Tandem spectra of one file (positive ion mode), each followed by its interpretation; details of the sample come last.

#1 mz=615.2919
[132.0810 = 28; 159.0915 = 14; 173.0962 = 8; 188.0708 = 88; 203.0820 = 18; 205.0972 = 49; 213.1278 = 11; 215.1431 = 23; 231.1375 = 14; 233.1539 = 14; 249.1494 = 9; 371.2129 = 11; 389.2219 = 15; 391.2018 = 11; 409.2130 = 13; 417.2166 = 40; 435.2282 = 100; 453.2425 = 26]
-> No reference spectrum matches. Ranked ion formulas (unconfirmed): C32H43N2O10+, score 0.11. Precursor loses C6H12O6 to 435.2282. By mass alone: 159.0915 C10H11N2+, 132.0810 C9H10N+. Observed at 3.6 min.

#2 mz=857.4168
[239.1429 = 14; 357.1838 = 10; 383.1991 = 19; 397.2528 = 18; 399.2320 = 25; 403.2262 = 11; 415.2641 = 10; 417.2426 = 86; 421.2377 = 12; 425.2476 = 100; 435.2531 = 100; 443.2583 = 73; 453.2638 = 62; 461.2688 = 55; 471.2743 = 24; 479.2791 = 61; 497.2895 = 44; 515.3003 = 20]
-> Likely formula C42H64O18 ([M+H]+, ion C42H65O18+). Observed at 3.6 min.
Annotated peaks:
515.3003 C30H43O7+
497.2895 C30H41O6+
479.2791 C30H39O5+
471.2743 C28H39O6+
461.2688 C30H37O4+
453.2638 C28H37O5+
443.2583 C30H35O3+
435.2531 C28H35O4+
425.2476 C30H33O2+
421.2377 C27H33O4+
417.2426 C28H33O3+
415.2641 C29H35O2+
403.2262 C27H31O3+
399.2320 C28H31O2+
397.2528 C29H33O+
383.1991 C27H27O2+
357.1838 C25H25O2+
239.1429 C17H19O+

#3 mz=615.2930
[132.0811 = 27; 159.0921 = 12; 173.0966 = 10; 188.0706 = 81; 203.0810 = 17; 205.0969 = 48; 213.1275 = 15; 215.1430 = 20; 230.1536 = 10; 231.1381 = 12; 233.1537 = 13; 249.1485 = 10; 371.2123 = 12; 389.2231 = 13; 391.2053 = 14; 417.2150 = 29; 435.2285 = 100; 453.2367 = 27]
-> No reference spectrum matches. No formula scored well. Precursor loses C6H12O6 to 435.2285. By mass alone: 159.0921 C10H11N2+, 132.0811 C9H10N+. Observed at 3.6 min.

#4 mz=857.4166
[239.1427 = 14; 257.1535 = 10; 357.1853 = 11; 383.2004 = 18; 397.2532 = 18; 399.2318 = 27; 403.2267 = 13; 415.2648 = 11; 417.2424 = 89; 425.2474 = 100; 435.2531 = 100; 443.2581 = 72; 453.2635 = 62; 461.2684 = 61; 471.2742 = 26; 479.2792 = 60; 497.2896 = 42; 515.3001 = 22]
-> Likely formula C42H64O18 ([M+H]+, ion C42H65O18+). Observed at 3.6 min.
Annotated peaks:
515.3001 C30H43O7+
497.2896 C30H41O6+
479.2792 C30H39O5+
471.2742 C28H39O6+
461.2684 C30H37O4+
453.2635 C28H37O5+
443.2581 C30H35O3+
435.2531 C28H35O4+
425.2474 C30H33O2+
417.2424 C28H33O3+
415.2648 C29H35O2+
403.2267 C27H31O3+
399.2318 C28H31O2+
397.2532 C29H33O+
383.2004 C27H27O2+
357.1853 C25H25O2+
257.1535 C17H21O2+
239.1427 C17H19O+

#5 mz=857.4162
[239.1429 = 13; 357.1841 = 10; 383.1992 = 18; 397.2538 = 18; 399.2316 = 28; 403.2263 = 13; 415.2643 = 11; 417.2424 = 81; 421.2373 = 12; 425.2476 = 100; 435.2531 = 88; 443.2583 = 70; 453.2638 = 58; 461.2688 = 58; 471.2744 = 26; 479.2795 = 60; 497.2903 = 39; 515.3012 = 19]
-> Likely formula C42H64O18 ([M+H]+, ion C42H65O18+). Observed at 3.6 min.
Annotated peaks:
515.3012 C30H43O7+
497.2903 C30H41O6+
479.2795 C30H39O5+
471.2744 C28H39O6+
461.2688 C30H37O4+
453.2638 C28H37O5+
443.2583 C30H35O3+
435.2531 C28H35O4+
425.2476 C30H33O2+
421.2373 C27H33O4+
417.2424 C28H33O3+
415.2643 C29H35O2+
403.2263 C27H31O3+
399.2316 C28H31O2+
397.2538 C29H33O+
383.1992 C27H27O2+
357.1841 C25H25O2+
239.1429 C17H19O+

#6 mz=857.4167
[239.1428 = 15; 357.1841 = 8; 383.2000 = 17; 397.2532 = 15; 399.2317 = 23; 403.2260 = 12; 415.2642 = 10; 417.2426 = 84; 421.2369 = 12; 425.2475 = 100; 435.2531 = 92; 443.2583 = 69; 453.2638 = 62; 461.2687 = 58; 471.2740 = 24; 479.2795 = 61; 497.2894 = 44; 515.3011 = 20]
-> Likely formula C42H64O18 ([M+H]+, ion C42H65O18+). Observed at 3.7 min.
Annotated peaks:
515.3011 C30H43O7+
497.2894 C30H41O6+
479.2795 C30H39O5+
471.2740 C28H39O6+
461.2687 C30H37O4+
453.2638 C28H37O5+
443.2583 C30H35O3+
435.2531 C28H35O4+
425.2475 C30H33O2+
421.2369 C27H33O4+
417.2426 C28H33O3+
415.2642 C29H35O2+
403.2260 C27H31O3+
399.2317 C28H31O2+
397.2532 C29H33O+
383.2000 C27H27O2+
357.1841 C25H25O2+
239.1428 C17H19O+

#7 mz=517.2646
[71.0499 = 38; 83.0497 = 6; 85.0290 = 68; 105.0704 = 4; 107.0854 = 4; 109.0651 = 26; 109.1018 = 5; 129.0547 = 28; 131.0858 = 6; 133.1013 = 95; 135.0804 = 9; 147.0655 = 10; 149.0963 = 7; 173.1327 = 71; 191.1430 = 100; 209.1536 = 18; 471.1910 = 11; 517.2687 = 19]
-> Likely formula C25H40O11 ([M+H]+, ion C25H41O11+). Observed at 3.7 min.
Candidates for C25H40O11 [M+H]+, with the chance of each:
CC(=O)C=CC1=C(C)CC(OC2OC(COC3OC(C)C(O)C(O)C3O)C(O)C(O)C2O)CC1(C)C (in silico): 0.12
none of these: 0.88
Annotated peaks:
517.2687 C25H41O11+ precursor
209.1536 C13H21O2+
191.1430 C13H19O+
173.1327 C13H17+
149.0963 C10H13O+
147.0655 C6H11O4+
135.0804 C9H11O+
133.1013 C10H13+
131.0858 C10H11+
129.0547 C6H9O3+
109.1018 C8H13+
109.0651 C7H9O+
107.0854 C8H11+
105.0704 C8H9+
85.0290 C4H5O2+
83.0497 C5H7O+
71.0499 C4H7O+

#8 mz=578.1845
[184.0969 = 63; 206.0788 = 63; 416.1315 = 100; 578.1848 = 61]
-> Ion formula probably C25H33NNaO13+. Observed at 3.7 min.
Annotated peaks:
578.1848 C25H33NNaO13+ precursor
416.1315 C19H23NNaO8+
206.0788 C9H13NNaO3+
184.0969 C9H14NO3+

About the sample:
Organism or sample type: Arnoglossum plantagineum
Instrument: Orbitrap Fusion
Run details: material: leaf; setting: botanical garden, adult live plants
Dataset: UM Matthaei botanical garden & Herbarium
